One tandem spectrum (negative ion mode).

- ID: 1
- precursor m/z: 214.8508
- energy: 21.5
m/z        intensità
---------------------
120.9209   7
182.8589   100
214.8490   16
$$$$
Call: Likely inorganic or metal-containing ion. A better scan would help confirm this. Confidence 0.78. The spectrum may be mixed. Elutes at 33.7 min.

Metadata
Organism: Solanum lycopersicum
MS platform: Thermo Q Exactive Plus Orbitrap
Preparation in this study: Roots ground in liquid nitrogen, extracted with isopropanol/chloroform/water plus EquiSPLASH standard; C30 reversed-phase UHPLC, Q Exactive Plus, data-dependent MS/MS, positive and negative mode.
This injection: material: roots; strain: Moneymaker; extract: isopropanol/chloroform/methanol lipid extraction; method: C30 reversed phase, negative mode; treatment: hypoxia (48 h waterlogging)
Dataset: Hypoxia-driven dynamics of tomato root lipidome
